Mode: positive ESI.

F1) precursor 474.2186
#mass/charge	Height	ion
69.0362	21
85.0285	64	C4H5O2+
86.0967	266	C5H12N+
87.0994	50
91.0415	34
132.0736	44
132.1019	999	C6H14NO2+
133.1086	56
145.0506	137	C6H9O4+
163.0580	106
Annotation?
Ion formula probably C18H36NO13+. Another ion of the same compound would help confirm this. Retention time: 0.4 min.

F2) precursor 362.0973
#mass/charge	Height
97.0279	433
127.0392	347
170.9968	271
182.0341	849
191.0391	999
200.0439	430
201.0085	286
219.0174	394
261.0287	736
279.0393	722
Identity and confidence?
Neutral losses: C6H10O5 to 200.0439, C6H12O6 to 182.0341. Retention time: 0.4 min.

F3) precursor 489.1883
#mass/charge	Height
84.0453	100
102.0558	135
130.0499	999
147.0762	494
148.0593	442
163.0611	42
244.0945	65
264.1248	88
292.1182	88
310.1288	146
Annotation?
Fragments with one fitting formula: 147.0762 C5H11N2O3+, 130.0499 C5H8NO3+, 102.0558 C4H8NO2+, 84.0453 C4H6NO+. Retention time: 0.5 min.

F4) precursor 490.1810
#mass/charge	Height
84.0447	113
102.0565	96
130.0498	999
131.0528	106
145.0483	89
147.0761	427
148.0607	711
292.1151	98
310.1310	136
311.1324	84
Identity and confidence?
Reads as magnesium adduct ion (MgC17H30N4O11+). Retention time: 0.5 min.

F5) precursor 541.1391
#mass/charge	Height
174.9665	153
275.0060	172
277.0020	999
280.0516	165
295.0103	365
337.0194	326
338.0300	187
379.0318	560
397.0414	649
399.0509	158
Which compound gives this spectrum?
Not annotated. Retention time: 0.5 min.

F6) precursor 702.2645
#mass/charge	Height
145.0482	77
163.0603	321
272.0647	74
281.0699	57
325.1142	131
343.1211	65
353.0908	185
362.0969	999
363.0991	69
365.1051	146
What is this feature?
Not annotated. Retention time: 0.7 min.

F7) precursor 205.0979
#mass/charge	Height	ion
115.0539	238	C9H7+ (C2H6N2O2 lost)
117.0566	195
118.0658	999	C8H8N+ (C3H5NO2 lost)
119.0664	196
130.0681	229
142.0663	265	C10H8N+ (CH5NO2 lost)
143.0748	560
144.0805	268
146.0600	729	C9H8NO+ (C2H5NO lost)
170.0604	220	C11H8NO+ (H2O + NH3 lost)
What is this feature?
C11H13N2O2+; most likely C11H12N2O2 as [M+H]+. No structure assigned. This scan alone may not settle the call. Retention time: 0.9 min.
Possible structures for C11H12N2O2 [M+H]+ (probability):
- Tryptophan, NC(Cc1c[nH]c2ccccc12)C(=O)O (0.30)
- something else (0.70)

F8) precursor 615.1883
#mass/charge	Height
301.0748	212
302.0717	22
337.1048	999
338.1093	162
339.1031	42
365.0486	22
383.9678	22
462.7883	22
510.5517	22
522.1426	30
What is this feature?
Formula candidates: C22H35N2O18+ (72% of fragment height). Retention time: 2.6 min.

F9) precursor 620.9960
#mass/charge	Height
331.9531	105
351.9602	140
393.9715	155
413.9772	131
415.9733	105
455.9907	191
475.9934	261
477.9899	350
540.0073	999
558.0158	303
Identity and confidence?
Likely inorganic or metal-containing ion. Retention time: 3.1 min.

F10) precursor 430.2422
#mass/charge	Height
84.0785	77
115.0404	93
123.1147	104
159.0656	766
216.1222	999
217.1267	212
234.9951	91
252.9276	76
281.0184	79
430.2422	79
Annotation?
Ion formula probably C21H36NO8+. This scan alone may not settle the call. Retention time: 3.4 min.

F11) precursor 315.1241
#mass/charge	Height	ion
105.0344	511	C7H5O+
106.0352	73
131.0090	88
142.0047	68
149.0599	999	C9H9O2+
187.0030	107
216.8967	83
260.1449	71
275.1526	87
295.2044	65
What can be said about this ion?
[M+H]+ of C18H18O5; probably Diethylene glycol dibenzoate, O=C(OCCOCCOC(=O)c1ccccc1)c1ccccc1 or a near isomer. Retention time: 3.6 min.
Possible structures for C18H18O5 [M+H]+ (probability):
- Diethylene glycol dibenzoate, O=C(OCCOCCOC(=O)c1ccccc1)c1ccccc1 (0.42)
- something else (0.58)

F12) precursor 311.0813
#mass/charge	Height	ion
92.0501	95	C6H6N+ from *c1ccc(N)cc1
108.0448	408	C6H6NO+
154.0615	142	C6H8N3O2+ from *Nc1cc(OC)nc(OC)n1
156.0114	265	C6H6NO2S+ from *S(=O)(=O)c1ccc(N)cc1
156.0769	999	C6H10N3O2+ from *Nc1cc(OC)nc(OC)n1
157.0793	76
173.0586	160	C9H7N3O+•
218.0236	81	C6H8N3O4S+ from *S(=O)(=O)Nc1cc(OC)nc(OC)n1
245.1033	124	C12H13N4O2+ (H2O2S lost)
311.0815	141	precursor
Best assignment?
[M+H]+ of C12H14N4O4S, probably Sulfadimethoxine, COc1cc(NS(=O)(=O)c2ccc(N)cc2)nc(OC)n1. Likely class: Benzene and substituted derivatives. Retention time: 3.9 min.
Possible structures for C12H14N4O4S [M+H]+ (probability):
- Sulfadimethoxine, COc1cc(NS(=O)(=O)c2ccc(N)cc2)nc(OC)n1 (0.78)
- sulphamoprine, COc1cc(OC)nc(NS(=O)(=O)c2ccc(N)cc2)n1 (0.09)
- Sulfadoxine, COc1ncnc(NS(=O)(=O)c2ccc(N)cc2)c1OC (0.05)
- something else (0.08)

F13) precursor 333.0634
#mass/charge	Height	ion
105.0337	122	C7H5O+
109.0471	87
131.0508	80
149.0594	999	C9H9O2+
155.0394	79	C5H7N4S+
201.0141	80
234.9756	74
240.0078	88	C8H6N3O4S+ (C4H8NNa lost)
278.9471	80
333.0653	362	precursor
Which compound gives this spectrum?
[M+Na]+ of C12H14N4O4S; probably Sulfadimethoxine, COc1cc(NS(=O)(=O)c2ccc(N)cc2)nc(OC)n1 or a near isomer. Another ion of the same compound would help confirm this. Retention time: 3.9 min.

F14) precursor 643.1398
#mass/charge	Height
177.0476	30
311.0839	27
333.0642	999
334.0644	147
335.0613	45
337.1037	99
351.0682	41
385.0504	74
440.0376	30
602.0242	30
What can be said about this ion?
Ion formula probably C24H28N8NaO8S2+. Retention time: 3.9 min.

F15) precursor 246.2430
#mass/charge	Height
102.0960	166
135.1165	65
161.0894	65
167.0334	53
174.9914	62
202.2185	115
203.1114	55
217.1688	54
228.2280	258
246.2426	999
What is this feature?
Ion formula probably C14H32NO2+. Retention time: 4.6 min.

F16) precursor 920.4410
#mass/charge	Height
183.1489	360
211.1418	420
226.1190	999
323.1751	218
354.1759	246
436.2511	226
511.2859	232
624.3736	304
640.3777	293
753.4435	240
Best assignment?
Unknown. Retention time: 5.1 min.

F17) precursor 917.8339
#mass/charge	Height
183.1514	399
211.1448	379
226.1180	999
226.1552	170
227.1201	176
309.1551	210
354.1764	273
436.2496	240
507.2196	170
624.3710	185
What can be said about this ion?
Unassigned. Retention time: 5.2 min.

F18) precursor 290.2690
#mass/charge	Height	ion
88.0745	64
110.0092	59
122.0830	66
161.0117	65
171.9705	61
227.9719	53
237.1077	49
242.2479	999	C15H32NO+ (CH4O2 lost)
243.2499	221
290.2698	159	precursor
What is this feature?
Ion formula probably C16H36NO3+. This scan alone may not settle the call. Retention time: 5.4 min.

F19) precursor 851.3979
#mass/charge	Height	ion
151.1470	83
154.8962	88
169.0149	93
199.1489	85	C15H19+
276.0834	86
338.1040	121
368.4523	69
437.1949	999
438.1966	345
439.1936	85
What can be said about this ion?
Ion formula probably C48H60NaO12+. This scan alone may not settle the call. Retention time: 5.8 min.

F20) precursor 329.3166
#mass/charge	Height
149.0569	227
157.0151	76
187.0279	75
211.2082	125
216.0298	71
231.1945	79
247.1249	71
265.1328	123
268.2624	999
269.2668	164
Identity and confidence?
Ion formula probably C19H41N2O2+. This scan alone may not settle the call. Retention time: 6.1 min.

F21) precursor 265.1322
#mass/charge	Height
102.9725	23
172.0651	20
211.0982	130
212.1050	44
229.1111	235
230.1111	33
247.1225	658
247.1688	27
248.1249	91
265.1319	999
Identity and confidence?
Neutral losses: H2O to 247.1225, 2 H2O to 229.1111. Retention time: 6.1 min.

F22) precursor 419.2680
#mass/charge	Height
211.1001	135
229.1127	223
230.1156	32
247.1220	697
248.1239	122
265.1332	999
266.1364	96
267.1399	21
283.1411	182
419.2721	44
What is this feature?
Formula candidates: C19H39N4O4S+ (59% of fragment height). Retention time: 6.1 min.

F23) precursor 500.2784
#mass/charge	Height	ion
120.9670	144
195.0036	204
201.0042	103
233.0831	127	C16H11NO+•
258.1102	63	C8H21NO6P+
337.2773	311	C24H35N+•
377.2664	71
439.2233	124	C23H36O6P+ (C2H7NO lost)
457.2350	999	C23H38O7P+ (C2H5N lost)
458.2311	203	C22H37NO7P+ (C3H6 lost)
Which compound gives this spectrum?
Tentatively the lipid LPE 20:5 (C25H42NO7P, [M+H]+). This scan alone may not settle the call. Retention time: 6.3 min.

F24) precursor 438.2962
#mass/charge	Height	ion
155.0154	64
266.2846	999	C18H36N+
267.2881	150
275.1541	109
279.0503	80
284.2985	301
285.1354	83
337.9736	75
364.2694	102
365.2627	66
What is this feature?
Tentatively the lipid LPE O-16:1 (C21H44NO6P, [M+H]+). Retention time: 6.7 min.

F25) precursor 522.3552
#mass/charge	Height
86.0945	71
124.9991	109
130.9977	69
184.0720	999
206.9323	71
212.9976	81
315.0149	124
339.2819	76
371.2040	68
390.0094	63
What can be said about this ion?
Composition C26H53NO7P+; not identified further. Retention time: 6.7 min.

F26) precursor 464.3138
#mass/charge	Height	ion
98.9829	52
155.0120	63
292.3000	999	C20H38N+
292.3387	53
293.3065	101
301.9333	50
310.3104	246	C20H40NO+
311.3069	84
390.2744	179
464.3174	68	precursor
Which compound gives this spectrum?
Tentatively the lipid LPE O-18:2 (C23H46NO6P, [M+H]+). This scan alone may not settle the call. Retention time: 6.8 min.

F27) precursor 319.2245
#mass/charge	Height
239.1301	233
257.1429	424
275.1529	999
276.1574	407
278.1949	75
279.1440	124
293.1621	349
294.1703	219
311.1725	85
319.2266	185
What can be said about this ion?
Ion formula probably C18H32NaO3+. Another ion of the same compound would help confirm this. Much of the strong signal is not assigned to this ion. Retention time: 6.9 min.

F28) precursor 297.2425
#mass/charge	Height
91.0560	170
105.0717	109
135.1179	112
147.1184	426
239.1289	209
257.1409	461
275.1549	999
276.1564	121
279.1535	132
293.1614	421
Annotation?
Ion formula probably C18H33O3+. Much of the strong signal is not assigned to this ion. Retention time: 7.0 min.

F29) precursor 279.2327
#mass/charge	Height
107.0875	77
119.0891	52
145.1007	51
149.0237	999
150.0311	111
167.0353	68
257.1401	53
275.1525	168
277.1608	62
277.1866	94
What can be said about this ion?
Ion formula probably C18H31O2+. This scan alone may not settle the call. Much of the strong signal is not assigned to this ion. Retention time: 7.0 min.

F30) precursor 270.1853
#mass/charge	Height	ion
144.0813	431	C10H10N+
156.0811	114	C11H10N+
172.1110	451
173.1145	94
183.1069	127
184.1140	198
186.1280	205	C13H16N+ (C5H8O lost)
212.1428	105
214.1602	999	C15H20N+ (C3H4O lost)
215.1681	124	C15H21N+•
Which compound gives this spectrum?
Ion formula probably C18H24NO+. This scan alone may not settle the call. Retention time: 7.1 min.

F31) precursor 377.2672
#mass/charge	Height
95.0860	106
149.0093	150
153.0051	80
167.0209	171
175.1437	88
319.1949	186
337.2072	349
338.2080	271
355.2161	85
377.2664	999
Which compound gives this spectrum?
Ion formula probably C21H38NaO4+. Another ion of the same compound would help confirm this. Much of the strong signal is not assigned to this ion. Retention time: 7.6 min.

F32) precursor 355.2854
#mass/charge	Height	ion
95.0856	940	C7H11+
107.0871	538
109.1016	999	C8H13+
119.0861	367	C9H11+
123.1171	381	C9H15+
133.1027	340
161.1344	326
175.1507	357
245.2271	605	C18H29+
263.2389	733	C18H31O+ (C3H8O3 lost)
What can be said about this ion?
C21H39O4+; most likely C21H38O4 as [M+H]+. No structure assigned. Retention time: 7.6 min.

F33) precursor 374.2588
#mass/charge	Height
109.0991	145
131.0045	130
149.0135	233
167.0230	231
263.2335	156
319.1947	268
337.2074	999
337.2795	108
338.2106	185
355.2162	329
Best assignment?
Not annotated. Retention time: 7.7 min.

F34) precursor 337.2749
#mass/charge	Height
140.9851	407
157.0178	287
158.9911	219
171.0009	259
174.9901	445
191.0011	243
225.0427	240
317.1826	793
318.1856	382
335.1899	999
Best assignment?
Ion formula probably C21H37O3+. This scan alone may not settle the call. Much of the strong signal is not assigned to this ion. Retention time: 7.7 min.

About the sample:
Organism or sample type: Homo sapiens
Acquired on: maXis
Clinical group: healthy
Method: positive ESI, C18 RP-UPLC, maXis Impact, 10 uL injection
Extract: methanol-water (4:1)
Material: breast milk
Repository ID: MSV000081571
